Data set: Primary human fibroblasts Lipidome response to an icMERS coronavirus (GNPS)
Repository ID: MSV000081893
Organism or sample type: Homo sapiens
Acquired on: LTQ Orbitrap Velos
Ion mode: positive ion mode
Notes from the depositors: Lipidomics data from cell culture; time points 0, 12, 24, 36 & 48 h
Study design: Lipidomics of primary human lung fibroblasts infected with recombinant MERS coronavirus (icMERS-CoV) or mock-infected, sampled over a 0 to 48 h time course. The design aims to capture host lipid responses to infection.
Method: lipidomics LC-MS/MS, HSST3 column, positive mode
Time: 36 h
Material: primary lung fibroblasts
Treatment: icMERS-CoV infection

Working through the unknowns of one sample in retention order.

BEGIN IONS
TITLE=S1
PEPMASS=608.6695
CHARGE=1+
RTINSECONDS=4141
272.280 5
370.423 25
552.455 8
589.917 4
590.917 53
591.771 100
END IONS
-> Likely inorganic or metal-containing ion. (p = 0.80)

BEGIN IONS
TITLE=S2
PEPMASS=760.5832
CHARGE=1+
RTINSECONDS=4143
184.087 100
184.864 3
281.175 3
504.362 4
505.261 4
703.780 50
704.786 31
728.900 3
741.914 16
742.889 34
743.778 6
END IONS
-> Best ion formula, uncertain: C42H83NO8P+.

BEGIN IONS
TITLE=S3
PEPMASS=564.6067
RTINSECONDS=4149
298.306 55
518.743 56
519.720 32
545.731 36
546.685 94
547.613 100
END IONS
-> Best ion formula, uncertain: C38H78NO+. This scan alone may not settle the call.

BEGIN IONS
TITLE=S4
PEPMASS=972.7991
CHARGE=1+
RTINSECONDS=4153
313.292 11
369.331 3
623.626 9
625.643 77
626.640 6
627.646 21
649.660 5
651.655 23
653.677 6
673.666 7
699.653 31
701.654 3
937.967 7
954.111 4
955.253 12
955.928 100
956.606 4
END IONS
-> Best ion formula, uncertain: C63H106NO6+.

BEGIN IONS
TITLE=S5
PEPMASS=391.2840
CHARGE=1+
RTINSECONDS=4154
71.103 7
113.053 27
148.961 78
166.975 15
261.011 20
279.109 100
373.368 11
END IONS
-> Best ion formula, uncertain: C24H39O4+. This scan alone may not settle the call. Some main peaks are unassigned, so the spectrum may be mixed.

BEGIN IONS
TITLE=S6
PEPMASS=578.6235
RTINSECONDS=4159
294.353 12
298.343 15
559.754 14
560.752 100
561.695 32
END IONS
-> Likely inorganic or metal-containing ion. This scan alone may not settle the call. (p = 0.72)

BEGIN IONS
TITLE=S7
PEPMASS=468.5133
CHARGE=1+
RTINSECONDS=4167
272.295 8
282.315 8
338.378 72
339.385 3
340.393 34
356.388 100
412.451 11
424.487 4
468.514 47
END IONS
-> C31H66NO+; most likely C31H66NO as [M]+. No structure assigned. (p = 0.83).
Peak assignments: 468.514 C31H66NO+ (precursor); 412.451 C27H58NO+ (C4H8 lost); 356.388 C23H50NO+; 340.393 C23H50N+; 338.378 C23H48N+; 282.315 C19H40N+; 272.295 C17H38NO+

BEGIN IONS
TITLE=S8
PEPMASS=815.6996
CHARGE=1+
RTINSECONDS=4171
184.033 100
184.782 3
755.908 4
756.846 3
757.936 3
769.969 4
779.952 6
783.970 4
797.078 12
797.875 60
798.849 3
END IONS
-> Best ion formula, uncertain: C47H96N2O6P+. Some main peaks are unassigned, so the spectrum may be mixed.

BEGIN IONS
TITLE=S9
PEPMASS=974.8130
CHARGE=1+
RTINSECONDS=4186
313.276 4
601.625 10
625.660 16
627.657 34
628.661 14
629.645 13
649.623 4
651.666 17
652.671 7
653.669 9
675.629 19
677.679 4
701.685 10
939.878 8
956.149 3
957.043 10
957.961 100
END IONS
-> Best ion formula, uncertain: C63H108NO6+.

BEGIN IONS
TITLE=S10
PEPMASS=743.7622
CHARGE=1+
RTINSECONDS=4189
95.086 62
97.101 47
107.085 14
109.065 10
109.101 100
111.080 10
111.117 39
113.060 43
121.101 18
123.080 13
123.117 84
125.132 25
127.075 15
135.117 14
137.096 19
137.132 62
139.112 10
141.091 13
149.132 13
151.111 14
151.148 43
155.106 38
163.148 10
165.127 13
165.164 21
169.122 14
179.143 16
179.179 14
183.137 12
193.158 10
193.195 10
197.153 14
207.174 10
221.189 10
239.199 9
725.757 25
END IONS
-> Tentative formulas, best first: C51H99O2+ 0.80. The first would be C51H98O2 as [M+H]+. Assuming C51H99O2+: assigned ions: 725.757 C51H97O+, 239.199 C15H27O2+, 221.189 C15H25O+, 207.174 C14H23O+, 197.153 C12H21O2+, 193.195 C14H25+, 193.158 C13H21O+, 183.137 C11H19O2+, 179.179 C13H23+, 179.143 C12H19O+, 169.122 C10H17O2+, 165.164 C12H21+, 165.127 C11H17O+, 163.148 C12H19+, 155.106 C9H15O2+, 151.148 C11H19+, 151.111 C10H15O+, 149.132 C11H17+, 141.091 C8H13O2+, 139.112 C9H15O+, 137.132 C10H17+, 137.096 C9H13O+, 135.117 C10H15+, 127.075 C7H11O2+, 125.132 C9H17+, 123.117 C9H15+, 123.080 C8H11O+, 121.101 C9H13+, 113.060 C6H9O2+, 111.117 C8H15+, 111.080 C7H11O+, 109.101 C8H13+, 109.065 C7H9O+, 107.085 C8H11+, 97.101 C7H13+, 95.086 C7H11+.

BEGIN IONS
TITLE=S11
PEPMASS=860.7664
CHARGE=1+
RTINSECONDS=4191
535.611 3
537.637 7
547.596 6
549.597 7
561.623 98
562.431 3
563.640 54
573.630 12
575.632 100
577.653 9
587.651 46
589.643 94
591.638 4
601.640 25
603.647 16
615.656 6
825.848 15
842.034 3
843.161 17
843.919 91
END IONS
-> Composition C54H102NO6+; not identified further. This scan alone may not settle the call.

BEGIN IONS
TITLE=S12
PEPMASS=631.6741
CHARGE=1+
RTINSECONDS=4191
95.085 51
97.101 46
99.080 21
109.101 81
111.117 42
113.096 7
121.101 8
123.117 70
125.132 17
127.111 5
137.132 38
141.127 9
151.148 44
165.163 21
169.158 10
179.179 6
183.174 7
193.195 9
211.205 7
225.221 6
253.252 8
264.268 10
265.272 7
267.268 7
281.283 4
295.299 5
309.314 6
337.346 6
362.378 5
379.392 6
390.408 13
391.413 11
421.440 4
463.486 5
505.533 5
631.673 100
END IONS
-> Best ion formula, uncertain: C44H87O+. (p = 0.59).
Peak assignments: 631.673 C44H87O+ (precursor); 505.533 C35H69O+; 463.486 C32H63O+; 421.440 C29H57O+; 379.392 C26H51O+; 337.346 C23H45O+; 309.314 C21H41O+; 295.299 C20H39O+; 281.283 C19H37O+; 267.268 C18H35O+; 253.252 C17H33O+; 225.221 C15H29O+; 211.205 C14H27O+; 193.195 C14H25+; 183.174 C12H23O+; 179.179 C13H23+; 169.158 C11H21O+; 165.163 C12H21+; 151.148 C11H19+; 141.127 C9H17O+; 137.132 C10H17+; 127.111 C8H15O+; 125.132 C9H17+; 123.117 C9H15+; 121.101 C9H13+; 113.096 C7H13O+; 111.117 C8H15+; 109.101 C8H13+; 99.080 C6H11O+; 97.101 C7H13+; 95.085 C7H11+

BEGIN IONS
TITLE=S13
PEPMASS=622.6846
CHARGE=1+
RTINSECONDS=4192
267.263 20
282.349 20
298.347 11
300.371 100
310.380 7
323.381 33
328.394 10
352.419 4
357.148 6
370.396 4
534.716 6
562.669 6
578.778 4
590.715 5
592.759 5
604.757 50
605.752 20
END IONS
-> Best ion formula, uncertain: C42H88NO+.

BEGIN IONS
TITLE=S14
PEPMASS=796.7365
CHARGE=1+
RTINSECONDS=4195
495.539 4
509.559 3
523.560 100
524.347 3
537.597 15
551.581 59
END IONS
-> Best ion formula, uncertain: C49H98NO6+. Some main peaks are unassigned, so the spectrum may be mixed.

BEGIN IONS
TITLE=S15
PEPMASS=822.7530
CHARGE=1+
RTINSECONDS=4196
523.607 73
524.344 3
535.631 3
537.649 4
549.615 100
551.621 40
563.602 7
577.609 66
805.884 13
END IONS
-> Best ion formula, uncertain: C51H100NO6+.

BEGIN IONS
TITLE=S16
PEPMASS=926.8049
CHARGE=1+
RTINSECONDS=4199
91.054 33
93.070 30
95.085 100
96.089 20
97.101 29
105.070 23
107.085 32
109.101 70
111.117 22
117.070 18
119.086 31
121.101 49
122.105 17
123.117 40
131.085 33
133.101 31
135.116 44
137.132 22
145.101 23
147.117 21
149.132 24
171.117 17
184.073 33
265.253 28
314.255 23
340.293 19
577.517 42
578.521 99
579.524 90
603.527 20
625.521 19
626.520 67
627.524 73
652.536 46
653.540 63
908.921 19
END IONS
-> Low-mass fragments fit 171.117 C13H15+, 149.132 C11H17+, 147.117 C11H15+, 145.101 C11H13+, 137.132 C10H17+, 135.116 C10H15+, 133.101 C10H13+, 131.085 C10H11+, 123.117 C9H15+, 121.101 C9H13+, 119.086 C9H11+, 117.070 C9H9+, 111.117 C8H15+, 109.101 C8H13+, 107.085 C8H11+, 105.070 C8H9+, 97.101 C7H13+, 95.085 C7H11+, 93.070 C7H9+, 91.054 C7H7+.
